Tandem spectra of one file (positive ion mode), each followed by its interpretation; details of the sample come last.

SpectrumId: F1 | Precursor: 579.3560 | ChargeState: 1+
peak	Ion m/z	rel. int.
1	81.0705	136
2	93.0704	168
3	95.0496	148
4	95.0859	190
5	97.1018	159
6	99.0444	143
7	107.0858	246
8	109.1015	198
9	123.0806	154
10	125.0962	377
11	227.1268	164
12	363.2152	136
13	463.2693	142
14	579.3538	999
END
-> Ion formula probably C28H52NO11+. It comes off at 4.6 min.

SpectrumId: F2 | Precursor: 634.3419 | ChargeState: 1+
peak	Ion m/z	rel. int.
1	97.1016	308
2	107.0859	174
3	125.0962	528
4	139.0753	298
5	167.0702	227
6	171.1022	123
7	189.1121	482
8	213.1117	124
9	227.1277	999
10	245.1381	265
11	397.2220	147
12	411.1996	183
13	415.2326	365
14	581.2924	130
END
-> Assigned ions: 415.2326 C21H35O8+, 227.1277 C12H19O4+, 189.1121 C9H17O4+, 97.1016 C7H13+. Ion formula probably C30H52NO13+. It comes off at 4.5 min.

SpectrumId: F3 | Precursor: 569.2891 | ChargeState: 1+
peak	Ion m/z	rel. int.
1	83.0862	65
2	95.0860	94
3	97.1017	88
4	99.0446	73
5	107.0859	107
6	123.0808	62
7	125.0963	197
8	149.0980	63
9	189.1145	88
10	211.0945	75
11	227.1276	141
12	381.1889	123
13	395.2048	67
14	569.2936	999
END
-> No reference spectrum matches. No confident formula. Fragments with one fitting formula: 107.0859 C8H11+, 97.1017 C7H13+, 95.0860 C7H11+. It comes off at 4.5 min.

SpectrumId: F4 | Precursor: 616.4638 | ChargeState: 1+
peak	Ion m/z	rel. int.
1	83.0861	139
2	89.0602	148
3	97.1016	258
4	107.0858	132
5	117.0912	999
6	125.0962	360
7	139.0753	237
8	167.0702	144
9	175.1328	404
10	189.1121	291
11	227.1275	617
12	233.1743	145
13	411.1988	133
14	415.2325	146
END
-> Likely PPG (10), CC(O)COC(C)COC(C)COC(C)COC(C)COC(C)COC(C)COC(C)COC(C)COC(C)CO or a close isomer (C30H62O11, [M+NH4]+). Likely class: Organooxygen compounds. A better scan would help confirm this. It comes off at 4.5 min.
Possible structures for C30H62O11 [M+NH4]+ (probability): PPG (10), CC(O)COC(C)COC(C)COC(C)COC(C)COC(C)COC(C)COC(C)COC(C)COC(C)CO, p=0.43; CC(O)COC(C)COC(C)COC(C)COC(C)COCC(C)OCC(C)OCC(C)OCC(C)OCC(C)O, p=0.04; something else, p=0.53

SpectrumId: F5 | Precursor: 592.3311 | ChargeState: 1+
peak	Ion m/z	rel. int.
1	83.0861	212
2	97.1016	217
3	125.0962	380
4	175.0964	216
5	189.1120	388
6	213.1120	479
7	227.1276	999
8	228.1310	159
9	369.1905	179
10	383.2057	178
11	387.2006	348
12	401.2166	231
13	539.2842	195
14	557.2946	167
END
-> Assigned ions: 227.1276 C12H19O4+, 213.1120 C11H17O4+. Ion formula probably C28H50NO12+. It comes off at 4.6 min.

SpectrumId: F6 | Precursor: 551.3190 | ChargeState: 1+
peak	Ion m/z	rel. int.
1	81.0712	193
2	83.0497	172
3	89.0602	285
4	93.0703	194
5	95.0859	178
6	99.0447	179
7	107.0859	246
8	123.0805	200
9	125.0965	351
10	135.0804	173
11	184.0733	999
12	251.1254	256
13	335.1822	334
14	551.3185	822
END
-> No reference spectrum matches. No confident formula. Fragments with one fitting formula: 123.0805 C8H11O+, 107.0859 C8H11+, 89.0602 C4H9O2+. It comes off at 4.4 min.

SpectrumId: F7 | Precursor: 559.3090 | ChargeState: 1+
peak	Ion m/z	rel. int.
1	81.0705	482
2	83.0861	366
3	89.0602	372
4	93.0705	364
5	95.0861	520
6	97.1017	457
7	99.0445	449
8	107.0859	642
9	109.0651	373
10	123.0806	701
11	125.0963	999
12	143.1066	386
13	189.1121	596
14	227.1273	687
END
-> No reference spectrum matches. Candidate ion formulas, none certain: C28H47O11+ (score 0.39, explains 100%); C26H48NaO11+ (score 0.18, explains 100%). Fragments with one fitting formula: 123.0806 C8H11O+, 107.0859 C8H11+, 95.0861 C7H11+. It comes off at 4.5 min.

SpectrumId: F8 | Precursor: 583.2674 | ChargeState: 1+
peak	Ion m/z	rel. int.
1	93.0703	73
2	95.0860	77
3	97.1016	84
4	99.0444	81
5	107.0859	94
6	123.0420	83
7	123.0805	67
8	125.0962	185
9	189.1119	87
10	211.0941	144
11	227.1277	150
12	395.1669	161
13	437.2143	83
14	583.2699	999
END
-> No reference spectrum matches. No confident formula. Fragments with one fitting formula: 107.0859 C8H11+, 99.0444 C5H7O2+, 97.1016 C7H13+. It comes off at 4.4 min.

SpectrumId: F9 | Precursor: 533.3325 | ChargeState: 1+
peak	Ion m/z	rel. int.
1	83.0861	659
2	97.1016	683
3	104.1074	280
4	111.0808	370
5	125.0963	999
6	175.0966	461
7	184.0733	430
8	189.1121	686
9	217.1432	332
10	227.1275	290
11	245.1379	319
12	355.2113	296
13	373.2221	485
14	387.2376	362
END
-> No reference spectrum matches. Candidate ion formulas, none certain: C28H45N4O6+ (score 0.13, explains 100%). Fragments with one fitting formula: 111.0808 C7H11O+, 97.1016 C7H13+, 83.0861 C6H11+. It comes off at 4.5 min.

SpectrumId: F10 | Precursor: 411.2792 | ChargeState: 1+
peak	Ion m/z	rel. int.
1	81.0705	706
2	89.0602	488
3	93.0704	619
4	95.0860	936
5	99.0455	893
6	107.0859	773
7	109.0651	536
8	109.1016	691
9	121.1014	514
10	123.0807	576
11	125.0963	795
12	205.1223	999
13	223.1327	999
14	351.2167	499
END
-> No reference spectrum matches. No confident formula. Fragments with one fitting formula: 107.0859 C8H11+, 95.0860 C7H11+, 81.0705 C6H9+. It comes off at 4.6 min.

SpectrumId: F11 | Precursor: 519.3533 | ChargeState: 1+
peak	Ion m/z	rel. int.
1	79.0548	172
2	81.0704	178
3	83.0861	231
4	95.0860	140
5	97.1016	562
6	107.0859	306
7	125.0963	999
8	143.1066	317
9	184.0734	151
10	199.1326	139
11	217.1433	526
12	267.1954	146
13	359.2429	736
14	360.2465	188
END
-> Fragment formulas: 359.2429 C19H35O6+, 217.1433 C11H21O4+, 143.1066 C8H15O2+, 107.0859 C8H11+, 97.1016 C7H13+, 83.0861 C6H11+. Ion formula probably C27H51O9+. It comes off at 4.6 min.

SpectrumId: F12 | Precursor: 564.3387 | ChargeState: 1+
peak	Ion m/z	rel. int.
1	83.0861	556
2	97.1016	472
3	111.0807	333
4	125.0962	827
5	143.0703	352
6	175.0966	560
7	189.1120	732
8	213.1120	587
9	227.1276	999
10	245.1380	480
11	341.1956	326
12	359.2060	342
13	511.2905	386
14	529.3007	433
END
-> Main product ions: 227.1276 C12H19O4+, 189.1120 C9H17O4+. Ion formula probably C27H50NO11+. It comes off at 4.5 min.

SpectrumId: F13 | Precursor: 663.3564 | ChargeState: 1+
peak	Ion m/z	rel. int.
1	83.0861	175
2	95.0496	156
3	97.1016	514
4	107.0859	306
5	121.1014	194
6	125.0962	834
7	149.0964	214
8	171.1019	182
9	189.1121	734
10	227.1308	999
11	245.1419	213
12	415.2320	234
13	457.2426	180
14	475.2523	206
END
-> Fragments: 189.1121 C9H17O4+, 97.1016 C7H13+. Ion C32H55O14+, likely [M+H]+ of C32H54O14; structure open. It comes off at 4.5 min.

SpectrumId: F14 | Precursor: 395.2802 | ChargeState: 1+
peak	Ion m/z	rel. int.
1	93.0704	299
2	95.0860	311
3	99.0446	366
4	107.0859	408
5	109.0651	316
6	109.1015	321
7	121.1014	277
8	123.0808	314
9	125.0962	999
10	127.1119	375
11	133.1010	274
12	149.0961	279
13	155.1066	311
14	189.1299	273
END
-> Ion formula probably C23H39O5+. This ion alone may not settle the call. It comes off at 4.6 min.

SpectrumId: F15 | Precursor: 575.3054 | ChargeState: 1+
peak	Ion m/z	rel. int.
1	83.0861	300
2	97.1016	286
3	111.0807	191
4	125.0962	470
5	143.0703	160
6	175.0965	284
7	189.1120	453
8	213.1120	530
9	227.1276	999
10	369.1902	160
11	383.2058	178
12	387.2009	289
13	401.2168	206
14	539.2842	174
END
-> Fragment formulas: 227.1276 C12H19O4+, 213.1120 C11H17O4+. Ion formula probably C28H47O12+. It comes off at 4.6 min.

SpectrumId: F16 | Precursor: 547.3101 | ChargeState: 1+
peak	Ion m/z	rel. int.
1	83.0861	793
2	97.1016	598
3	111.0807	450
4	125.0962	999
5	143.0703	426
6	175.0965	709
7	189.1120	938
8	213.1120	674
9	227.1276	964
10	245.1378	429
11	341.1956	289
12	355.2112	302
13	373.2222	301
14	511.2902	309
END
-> Assigned ions: 227.1276 C12H19O4+, 213.1120 C11H17O4+, 189.1120 C9H17O4+, 175.0965 C8H15O4+, 97.1016 C7H13+, 83.0861 C6H11+. Ion formula probably C27H47O11+. It comes off at 4.5 min.

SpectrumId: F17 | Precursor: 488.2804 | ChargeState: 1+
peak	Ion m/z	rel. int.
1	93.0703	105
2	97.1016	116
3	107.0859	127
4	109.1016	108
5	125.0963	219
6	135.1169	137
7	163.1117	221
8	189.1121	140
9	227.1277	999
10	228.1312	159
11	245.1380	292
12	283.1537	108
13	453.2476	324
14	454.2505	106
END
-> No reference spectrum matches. No confident formula. Fragments with one fitting formula: 135.1169 C10H15+, 107.0859 C8H11+, 97.1016 C7H13+. It comes off at 4.5 min.

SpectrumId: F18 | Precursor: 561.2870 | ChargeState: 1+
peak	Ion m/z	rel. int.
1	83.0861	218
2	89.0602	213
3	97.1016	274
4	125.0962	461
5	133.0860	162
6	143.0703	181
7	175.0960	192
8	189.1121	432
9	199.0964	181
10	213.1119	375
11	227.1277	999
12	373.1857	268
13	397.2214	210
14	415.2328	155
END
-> Assigned ions: 227.1277 C12H19O4+, 213.1119 C11H17O4+, 189.1121 C9H17O4+, 97.1016 C7H13+. Ion formula probably C27H45O12+. It comes off at 4.4 min.

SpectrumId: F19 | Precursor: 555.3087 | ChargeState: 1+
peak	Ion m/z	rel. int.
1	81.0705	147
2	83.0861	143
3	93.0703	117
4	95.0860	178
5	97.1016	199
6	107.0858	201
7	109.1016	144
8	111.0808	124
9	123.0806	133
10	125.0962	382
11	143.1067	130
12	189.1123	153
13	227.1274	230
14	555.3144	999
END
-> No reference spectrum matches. Candidate ion formulas, none certain: C36H43O5+ (score 0.17, explains 92%); C28H47N2O7S+ (score 0.12, explains 96%). Fragments with one fitting formula: 107.0858 C8H11+, 97.1016 C7H13+, 95.0860 C7H11+. It comes off at 4.5 min.

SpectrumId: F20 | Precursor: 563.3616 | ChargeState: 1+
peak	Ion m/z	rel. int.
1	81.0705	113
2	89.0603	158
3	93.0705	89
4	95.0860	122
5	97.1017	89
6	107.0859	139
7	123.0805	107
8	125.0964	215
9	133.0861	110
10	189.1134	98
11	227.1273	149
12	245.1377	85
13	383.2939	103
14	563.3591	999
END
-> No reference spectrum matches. No confident formula. Fragments with one fitting formula: 107.0859 C8H11+, 95.0860 C7H11+, 89.0603 C4H9O2+. It comes off at 4.5 min.

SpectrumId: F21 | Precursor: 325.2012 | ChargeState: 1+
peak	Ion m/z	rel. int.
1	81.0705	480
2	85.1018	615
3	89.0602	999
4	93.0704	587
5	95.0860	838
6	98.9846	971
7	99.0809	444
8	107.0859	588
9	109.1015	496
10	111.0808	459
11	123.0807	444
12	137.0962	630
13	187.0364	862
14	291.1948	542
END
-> Fragment formulas: 137.0962 C9H13O+, 107.0859 C8H11+, 95.0860 C7H11+, 85.1018 C6H13+. Ion C18H29O5+, likely [M+H]+ of C18H28O5; structure open. It comes off at 4.6 min.

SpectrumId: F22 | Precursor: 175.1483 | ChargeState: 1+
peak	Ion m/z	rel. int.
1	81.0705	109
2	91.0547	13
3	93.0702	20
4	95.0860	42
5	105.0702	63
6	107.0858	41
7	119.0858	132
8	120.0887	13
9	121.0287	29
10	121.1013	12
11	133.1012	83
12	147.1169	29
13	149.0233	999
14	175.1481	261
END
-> Ion formula C13H19+; adduct and structure open. This ion alone may not settle the call. Some main peaks are unassigned, so the spectrum may be mixed. It comes off at 4.4 min.

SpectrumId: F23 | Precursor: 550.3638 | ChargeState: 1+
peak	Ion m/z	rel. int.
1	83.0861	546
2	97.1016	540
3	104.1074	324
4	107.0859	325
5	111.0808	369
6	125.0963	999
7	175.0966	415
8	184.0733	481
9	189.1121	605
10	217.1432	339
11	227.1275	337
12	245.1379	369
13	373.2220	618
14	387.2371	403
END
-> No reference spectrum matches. No confident formula. Fragments with one fitting formula: 111.0808 C7H11O+, 97.1016 C7H13+, 83.0861 C6H11+. It comes off at 4.5 min.

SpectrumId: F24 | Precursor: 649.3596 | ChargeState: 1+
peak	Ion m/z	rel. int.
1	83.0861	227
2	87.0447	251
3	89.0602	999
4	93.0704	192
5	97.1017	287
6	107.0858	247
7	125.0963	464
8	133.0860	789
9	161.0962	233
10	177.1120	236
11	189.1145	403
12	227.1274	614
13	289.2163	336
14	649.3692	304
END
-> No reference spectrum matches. No confident formula. Fragments with one fitting formula: 133.0860 C6H13O3+, 97.1017 C7H13+, 89.0602 C4H9O2+. It comes off at 4.5 min.

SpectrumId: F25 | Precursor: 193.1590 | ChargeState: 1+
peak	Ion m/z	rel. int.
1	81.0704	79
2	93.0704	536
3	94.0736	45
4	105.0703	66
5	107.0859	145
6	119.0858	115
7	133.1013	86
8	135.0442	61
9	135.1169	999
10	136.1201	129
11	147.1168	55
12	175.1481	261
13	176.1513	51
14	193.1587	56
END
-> Assigned ions: 175.1481 C13H19+, 135.1169 C10H15+, 107.0859 C8H11+, 93.0704 C7H9+. Ion C13H21O+, likely [M+H]+ of C13H20O; structure open. It comes off at 4.4 min.
Possible structures for C13H20O [M+H]+ (probability): Ionone, CC(=O)C=CC1C(C)=CCCC1(C)C, p=0.10; 1-(3-methyl-6-prop-1-en-2-ylcyclohex-2-en-1-yl)propan-2-one, C=C(C)C1CCC(C)=CC1CC(C)=O, p=0.05; pseudoionone, CC(=O)C=CC=C(C)CCC=C(C)C, p=0.04; something else, p=0.81

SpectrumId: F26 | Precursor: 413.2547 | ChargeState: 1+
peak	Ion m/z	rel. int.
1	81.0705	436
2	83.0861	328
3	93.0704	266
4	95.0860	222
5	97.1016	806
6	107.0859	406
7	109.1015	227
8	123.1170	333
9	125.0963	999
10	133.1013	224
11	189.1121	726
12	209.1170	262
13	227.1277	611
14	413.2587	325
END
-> Assigned ions: 227.1277 C12H19O4+, 189.1121 C9H17O4+, 123.1170 C9H15+, 107.0859 C8H11+, 97.1016 C7H13+, 81.0705 C6H9+. Ion formula probably C22H37O7+. It comes off at 4.5 min.

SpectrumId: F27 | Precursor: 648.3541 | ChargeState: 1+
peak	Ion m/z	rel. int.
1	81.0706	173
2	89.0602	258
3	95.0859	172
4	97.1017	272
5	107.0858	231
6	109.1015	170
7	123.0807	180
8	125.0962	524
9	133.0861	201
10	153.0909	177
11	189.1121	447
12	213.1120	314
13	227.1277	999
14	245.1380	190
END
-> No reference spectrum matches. Candidate ion formulas, none certain: C38H50NO8+ (score 0.18, explains 100%). Fragments with one fitting formula: 107.0858 C8H11+, 97.1017 C7H13+, 89.0602 C4H9O2+. It comes off at 4.6 min.

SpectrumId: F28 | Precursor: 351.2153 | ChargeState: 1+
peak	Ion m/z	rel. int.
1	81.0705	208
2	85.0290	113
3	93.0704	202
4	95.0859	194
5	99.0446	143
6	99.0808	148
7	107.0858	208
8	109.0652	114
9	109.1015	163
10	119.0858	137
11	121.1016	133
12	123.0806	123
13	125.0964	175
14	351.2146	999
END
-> Fragments: 107.0858 C8H11+, 95.0859 C7H11+, 93.0704 C7H9+, 81.0705 C6H9+. Ion formula probably C18H32NaO5+. It comes off at 4.6 min.

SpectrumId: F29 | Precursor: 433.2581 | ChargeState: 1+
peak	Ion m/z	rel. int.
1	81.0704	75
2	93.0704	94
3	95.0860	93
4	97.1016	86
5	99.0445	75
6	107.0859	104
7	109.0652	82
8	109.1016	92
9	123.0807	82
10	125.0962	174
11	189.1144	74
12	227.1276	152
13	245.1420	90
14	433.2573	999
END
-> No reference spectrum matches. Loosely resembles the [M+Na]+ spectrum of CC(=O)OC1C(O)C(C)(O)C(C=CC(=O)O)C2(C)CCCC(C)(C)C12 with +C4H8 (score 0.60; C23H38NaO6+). No confident formula. Fragments with one fitting formula: 107.0859 C8H11+, 95.0860 C7H11+, 93.0704 C7H9+. It comes off at 4.5 min.

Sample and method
Listed for the study as a whole: Homo sapiens, environmental samples
MS platform: Orbitrap (Q-Exactive)
Study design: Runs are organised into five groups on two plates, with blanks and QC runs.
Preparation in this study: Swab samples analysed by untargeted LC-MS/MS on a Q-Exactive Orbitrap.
This injection: material: swab
